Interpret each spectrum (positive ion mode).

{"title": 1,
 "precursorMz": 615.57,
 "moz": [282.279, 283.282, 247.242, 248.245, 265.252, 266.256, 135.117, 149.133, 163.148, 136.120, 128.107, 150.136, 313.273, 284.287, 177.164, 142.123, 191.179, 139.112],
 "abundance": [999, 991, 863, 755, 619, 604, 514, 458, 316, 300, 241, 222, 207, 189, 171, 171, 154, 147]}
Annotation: By mass alone: 128.107 C7H14NO+. Elutes at 2315 s.

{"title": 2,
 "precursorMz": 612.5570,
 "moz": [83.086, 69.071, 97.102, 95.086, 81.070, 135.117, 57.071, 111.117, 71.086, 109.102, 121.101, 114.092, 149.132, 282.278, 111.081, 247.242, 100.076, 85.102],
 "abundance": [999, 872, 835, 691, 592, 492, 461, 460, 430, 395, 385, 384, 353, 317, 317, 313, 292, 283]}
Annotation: By mass alone: 135.117 C10H15+, 121.101 C9H13+, 114.092 C6H12NO+, 111.117 C8H15+, 111.081 C7H11O+, 109.102 C8H13+, 100.076 C5H10NO+, 97.102 C7H13+, 95.086 C7H11+, 85.102 C6H13+, 83.086 C6H11+, 81.070 C6H9+, 71.086 C5H11+, 69.071 C5H9+, 57.071 C4H9+. Elutes at 2317 s.

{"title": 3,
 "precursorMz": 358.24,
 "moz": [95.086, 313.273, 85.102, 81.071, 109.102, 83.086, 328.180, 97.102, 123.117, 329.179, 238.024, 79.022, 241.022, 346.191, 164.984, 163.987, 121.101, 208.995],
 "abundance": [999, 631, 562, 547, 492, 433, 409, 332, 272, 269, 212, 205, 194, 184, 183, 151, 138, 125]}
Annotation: By mass alone: 123.117 C9H15+, 121.101 C9H13+, 109.102 C8H13+, 97.102 C7H13+, 95.086 C7H11+, 85.102 C6H13+, 83.086 C6H11+, 81.071 C6H9+. Elutes at 2325 s.

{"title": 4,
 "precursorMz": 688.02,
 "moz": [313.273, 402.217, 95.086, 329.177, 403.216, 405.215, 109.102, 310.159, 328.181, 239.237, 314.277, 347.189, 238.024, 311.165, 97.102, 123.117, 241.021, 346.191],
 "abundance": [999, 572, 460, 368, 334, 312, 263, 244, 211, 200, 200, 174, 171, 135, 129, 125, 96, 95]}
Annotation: By mass alone: 123.117 C9H15+, 109.102 C8H13+, 97.102 C7H13+, 95.086 C7H11+. Elutes at 2321 s.

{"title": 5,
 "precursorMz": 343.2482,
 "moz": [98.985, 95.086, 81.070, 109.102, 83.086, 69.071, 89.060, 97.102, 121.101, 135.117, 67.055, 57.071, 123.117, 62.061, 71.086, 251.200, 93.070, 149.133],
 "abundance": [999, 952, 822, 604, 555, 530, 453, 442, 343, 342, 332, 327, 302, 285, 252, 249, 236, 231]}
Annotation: By mass alone: 135.117 C10H15+, 123.117 C9H15+, 121.101 C9H13+, 109.102 C8H13+, 97.102 C7H13+, 95.086 C7H11+, 93.070 C7H9+, 89.060 C4H9O2+, 83.086 C6H11+, 81.070 C6H9+, 71.086 C5H11+, 69.071 C5H9+, 67.055 C5H7+, 62.061 C2H8NO+, 57.071 C4H9+. Elutes at 2320 s.

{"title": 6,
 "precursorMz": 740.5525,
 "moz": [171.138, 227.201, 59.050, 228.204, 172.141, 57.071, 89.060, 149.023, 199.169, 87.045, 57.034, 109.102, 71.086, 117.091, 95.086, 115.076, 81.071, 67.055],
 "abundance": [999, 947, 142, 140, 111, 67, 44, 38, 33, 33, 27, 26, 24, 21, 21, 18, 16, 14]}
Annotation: By mass alone: 59.050 C3H7O+, 57.071 C4H9+. Elutes at 2321 s.

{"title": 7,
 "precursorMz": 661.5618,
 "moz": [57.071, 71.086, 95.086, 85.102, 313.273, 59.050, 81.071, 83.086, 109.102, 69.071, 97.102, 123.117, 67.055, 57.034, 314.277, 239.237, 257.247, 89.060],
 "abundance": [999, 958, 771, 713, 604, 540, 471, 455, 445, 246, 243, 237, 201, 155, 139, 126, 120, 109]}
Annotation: By mass alone: 123.117 C9H15+, 109.102 C8H13+, 97.102 C7H13+, 95.086 C7H11+, 89.060 C4H9O2+, 85.102 C6H13+, 83.086 C6H11+, 81.071 C6H9+, 71.086 C5H11+, 69.071 C5H9+, 67.055 C5H7+, 59.050 C3H7O+, 57.071 C4H9+, 57.034 C3H5O+. Elutes at 2329 s.

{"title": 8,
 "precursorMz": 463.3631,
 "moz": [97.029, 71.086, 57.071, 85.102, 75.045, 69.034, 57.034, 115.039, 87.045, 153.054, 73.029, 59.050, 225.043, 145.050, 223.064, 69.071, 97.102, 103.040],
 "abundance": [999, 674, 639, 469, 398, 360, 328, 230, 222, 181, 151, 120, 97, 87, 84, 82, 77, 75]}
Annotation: By mass alone: 115.039 C5H7O3+, 103.040 C4H7O3+, 97.102 C7H13+, 97.029 C5H5O2+, 87.045 C4H7O2+, 85.102 C6H13+, 75.045 C3H7O2+, 73.029 C3H5O2+, 71.086 C5H11+, 69.071 C5H9+, 69.034 C4H5O+, 59.050 C3H7O+, 57.071 C4H9+, 57.034 C3H5O+. Elutes at 2307 s.

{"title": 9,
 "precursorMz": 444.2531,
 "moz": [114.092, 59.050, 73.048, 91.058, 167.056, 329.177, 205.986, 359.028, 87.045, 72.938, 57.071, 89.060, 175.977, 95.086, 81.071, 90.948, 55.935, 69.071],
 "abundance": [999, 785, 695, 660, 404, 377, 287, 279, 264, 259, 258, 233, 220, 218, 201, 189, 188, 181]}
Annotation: By mass alone: 114.092 C6H12NO+, 95.086 C7H11+, 89.060 C4H9O2+, 87.045 C4H7O2+, 81.071 C6H9+, 69.071 C5H9+, 59.050 C3H7O+, 57.071 C4H9+. Elutes at 2316 s.

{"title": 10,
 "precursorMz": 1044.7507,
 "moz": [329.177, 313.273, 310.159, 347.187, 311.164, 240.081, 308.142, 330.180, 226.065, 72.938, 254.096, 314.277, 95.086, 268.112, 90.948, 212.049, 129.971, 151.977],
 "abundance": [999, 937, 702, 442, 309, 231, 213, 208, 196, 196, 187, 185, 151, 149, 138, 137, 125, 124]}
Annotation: By mass alone: 95.086 C7H11+. Elutes at 2314 s.

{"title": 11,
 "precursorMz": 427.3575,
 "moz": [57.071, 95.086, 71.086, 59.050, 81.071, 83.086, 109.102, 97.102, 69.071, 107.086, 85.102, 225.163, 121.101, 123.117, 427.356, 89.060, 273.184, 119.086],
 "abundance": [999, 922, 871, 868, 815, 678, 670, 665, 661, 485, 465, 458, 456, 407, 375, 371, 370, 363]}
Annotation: By mass alone: 123.117 C9H15+, 121.101 C9H13+, 119.086 C9H11+, 109.102 C8H13+, 107.086 C8H11+, 97.102 C7H13+, 95.086 C7H11+, 89.060 C4H9O2+, 85.102 C6H13+, 83.086 C6H11+, 81.071 C6H9+, 71.086 C5H11+, 69.071 C5H9+, 59.050 C3H7O+, 57.071 C4H9+. Elutes at 2330 s.

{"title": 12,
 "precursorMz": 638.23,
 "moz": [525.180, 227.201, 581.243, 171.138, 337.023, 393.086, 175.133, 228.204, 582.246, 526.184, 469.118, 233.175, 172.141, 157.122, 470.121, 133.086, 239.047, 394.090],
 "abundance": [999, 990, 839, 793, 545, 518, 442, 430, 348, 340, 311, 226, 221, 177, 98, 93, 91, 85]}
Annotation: No confident match or formula. Elutes at 2334 s.

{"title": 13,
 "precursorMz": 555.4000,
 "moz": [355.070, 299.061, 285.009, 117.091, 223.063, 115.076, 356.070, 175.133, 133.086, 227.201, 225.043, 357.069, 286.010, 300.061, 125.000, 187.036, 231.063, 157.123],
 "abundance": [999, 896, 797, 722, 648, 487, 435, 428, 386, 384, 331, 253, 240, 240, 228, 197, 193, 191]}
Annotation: By mass alone: 157.123 C9H17O2+, 117.091 C6H13O2+, 115.076 C6H11O2+. Elutes at 2311 s.

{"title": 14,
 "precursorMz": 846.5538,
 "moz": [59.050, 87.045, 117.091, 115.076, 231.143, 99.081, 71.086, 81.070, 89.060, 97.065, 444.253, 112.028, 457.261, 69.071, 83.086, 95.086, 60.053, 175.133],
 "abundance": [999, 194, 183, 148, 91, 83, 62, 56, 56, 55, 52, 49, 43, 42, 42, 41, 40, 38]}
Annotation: By mass alone: 117.091 C6H13O2+, 115.076 C6H11O2+, 99.081 C6H11O+, 97.065 C6H9O+, 89.060 C4H9O2+, 87.045 C4H7O2+, 81.070 C6H9+, 71.086 C5H11+, 59.050 C3H7O+. Elutes at 2309 s.

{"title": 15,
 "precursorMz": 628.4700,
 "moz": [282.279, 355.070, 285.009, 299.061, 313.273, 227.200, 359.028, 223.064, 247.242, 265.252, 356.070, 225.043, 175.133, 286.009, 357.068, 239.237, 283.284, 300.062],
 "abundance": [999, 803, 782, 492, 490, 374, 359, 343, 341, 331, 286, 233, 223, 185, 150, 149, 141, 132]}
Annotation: Reads as siloxane background ion. Estimated probability 0.95. Elutes at 2313 s.

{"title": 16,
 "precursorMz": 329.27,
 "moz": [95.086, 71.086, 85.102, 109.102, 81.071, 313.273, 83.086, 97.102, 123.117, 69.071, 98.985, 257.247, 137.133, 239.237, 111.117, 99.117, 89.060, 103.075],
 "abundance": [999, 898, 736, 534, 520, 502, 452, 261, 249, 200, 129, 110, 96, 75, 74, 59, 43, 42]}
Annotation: By mass alone: 123.117 C9H15+, 111.117 C8H15+, 109.102 C8H13+, 99.117 C7H15+, 97.102 C7H13+, 95.086 C7H11+, 85.102 C6H13+, 83.086 C6H11+, 81.071 C6H9+, 71.086 C5H11+, 69.071 C5H9+. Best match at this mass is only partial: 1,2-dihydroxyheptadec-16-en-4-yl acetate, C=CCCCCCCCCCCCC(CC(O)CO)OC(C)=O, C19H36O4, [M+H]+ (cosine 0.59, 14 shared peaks). Elutes at 2322 s.

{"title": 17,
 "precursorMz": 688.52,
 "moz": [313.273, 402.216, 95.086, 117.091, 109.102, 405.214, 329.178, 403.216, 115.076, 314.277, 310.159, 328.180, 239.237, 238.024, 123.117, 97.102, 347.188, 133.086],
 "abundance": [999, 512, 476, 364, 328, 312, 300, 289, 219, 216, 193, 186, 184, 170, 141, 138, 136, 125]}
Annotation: By mass alone: 123.117 C9H15+, 117.091 C6H13O2+, 115.076 C6H11O2+, 109.102 C8H13+, 97.102 C7H13+, 95.086 C7H11+. Elutes at 2310 s.

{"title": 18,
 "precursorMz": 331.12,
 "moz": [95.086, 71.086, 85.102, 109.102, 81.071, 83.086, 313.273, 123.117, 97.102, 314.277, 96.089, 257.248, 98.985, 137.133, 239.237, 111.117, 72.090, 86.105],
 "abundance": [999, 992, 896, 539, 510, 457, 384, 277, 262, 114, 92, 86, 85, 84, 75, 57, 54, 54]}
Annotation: By mass alone: 123.117 C9H15+, 111.117 C8H15+, 109.102 C8H13+, 97.102 C7H13+, 95.086 C7H11+, 85.102 C6H13+, 83.086 C6H11+, 81.071 C6H9+, 71.086 C5H11+. Elutes at 2327 s.

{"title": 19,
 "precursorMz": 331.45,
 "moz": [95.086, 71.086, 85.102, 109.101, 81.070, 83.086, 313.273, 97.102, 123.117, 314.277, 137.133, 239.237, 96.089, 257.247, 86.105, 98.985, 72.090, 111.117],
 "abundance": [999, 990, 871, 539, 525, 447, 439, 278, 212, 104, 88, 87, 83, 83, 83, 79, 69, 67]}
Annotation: By mass alone: 123.117 C9H15+, 111.117 C8H15+, 109.101 C8H13+, 97.102 C7H13+, 95.086 C7H11+, 85.102 C6H13+, 83.086 C6H11+, 81.070 C6H9+, 71.086 C5H11+. Elutes at 2324 s.

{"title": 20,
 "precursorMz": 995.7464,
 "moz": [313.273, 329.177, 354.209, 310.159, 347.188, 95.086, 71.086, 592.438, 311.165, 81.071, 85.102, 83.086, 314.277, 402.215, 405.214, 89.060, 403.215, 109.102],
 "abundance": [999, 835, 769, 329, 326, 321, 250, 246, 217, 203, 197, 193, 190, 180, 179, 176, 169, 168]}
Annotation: By mass alone: 109.102 C8H13+, 95.086 C7H11+, 89.060 C4H9O2+, 85.102 C6H13+, 83.086 C6H11+, 81.071 C6H9+, 71.086 C5H11+. Elutes at 2309 s.

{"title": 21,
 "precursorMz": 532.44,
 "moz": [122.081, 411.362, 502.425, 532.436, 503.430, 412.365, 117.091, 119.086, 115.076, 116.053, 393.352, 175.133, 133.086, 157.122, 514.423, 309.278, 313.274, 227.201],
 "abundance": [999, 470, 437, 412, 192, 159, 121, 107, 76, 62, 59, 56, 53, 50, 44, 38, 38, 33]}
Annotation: By mass alone: 122.081 C4H12NO3+, 119.086 C9H11+, 117.091 C6H13O2+, 115.076 C6H11O2+. Elutes at 2311 s.

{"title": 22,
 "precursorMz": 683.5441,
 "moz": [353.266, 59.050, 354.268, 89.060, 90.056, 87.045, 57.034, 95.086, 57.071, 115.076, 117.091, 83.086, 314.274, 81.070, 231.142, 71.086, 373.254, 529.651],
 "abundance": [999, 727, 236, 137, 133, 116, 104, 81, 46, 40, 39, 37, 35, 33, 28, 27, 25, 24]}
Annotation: By mass alone: 95.086 C7H11+, 90.056 C3H8NO2+, 89.060 C4H9O2+, 87.045 C4H7O2+, 59.050 C3H7O+, 57.034 C3H5O+. Elutes at 2330 s.

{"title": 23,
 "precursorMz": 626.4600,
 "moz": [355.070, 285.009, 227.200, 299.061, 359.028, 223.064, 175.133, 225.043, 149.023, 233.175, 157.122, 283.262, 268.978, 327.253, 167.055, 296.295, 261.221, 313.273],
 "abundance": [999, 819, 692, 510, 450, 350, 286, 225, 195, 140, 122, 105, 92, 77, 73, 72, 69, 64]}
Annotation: Reads as siloxane background ion. Estimated probability 0.95. Elutes at 2325 s.

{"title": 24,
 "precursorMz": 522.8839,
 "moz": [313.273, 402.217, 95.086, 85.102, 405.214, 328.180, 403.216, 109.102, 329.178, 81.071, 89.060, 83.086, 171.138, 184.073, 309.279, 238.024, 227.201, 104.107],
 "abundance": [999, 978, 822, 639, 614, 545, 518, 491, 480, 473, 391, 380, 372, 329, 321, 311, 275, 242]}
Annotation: By mass alone: 109.102 C8H13+, 104.107 C5H14NO+, 95.086 C7H11+, 89.060 C4H9O2+, 85.102 C6H13+, 83.086 C6H11+, 81.071 C6H9+. Elutes at 2333 s.

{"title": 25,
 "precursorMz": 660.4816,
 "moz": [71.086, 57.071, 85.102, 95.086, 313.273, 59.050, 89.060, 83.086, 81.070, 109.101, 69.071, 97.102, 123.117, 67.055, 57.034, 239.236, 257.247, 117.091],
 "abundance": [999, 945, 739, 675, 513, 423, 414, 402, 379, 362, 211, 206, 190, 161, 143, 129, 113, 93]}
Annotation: By mass alone: 123.117 C9H15+, 117.091 C6H13O2+, 109.101 C8H13+, 97.102 C7H13+, 95.086 C7H11+, 89.060 C4H9O2+, 85.102 C6H13+, 83.086 C6H11+, 81.070 C6H9+, 71.086 C5H11+, 69.071 C5H9+, 67.055 C5H7+, 59.050 C3H7O+, 57.071 C4H9+, 57.034 C3H5O+. Elutes at 2310 s.

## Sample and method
Source: Theonella swinhoei
Mass spectrometer: Q Exactive
Preparation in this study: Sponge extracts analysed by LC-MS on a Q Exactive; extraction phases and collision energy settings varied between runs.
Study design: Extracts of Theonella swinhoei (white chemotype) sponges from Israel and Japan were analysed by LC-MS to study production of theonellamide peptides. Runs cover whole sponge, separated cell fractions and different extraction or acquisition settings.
Title: Theonella swinhoei (white chemotype)
MassIVE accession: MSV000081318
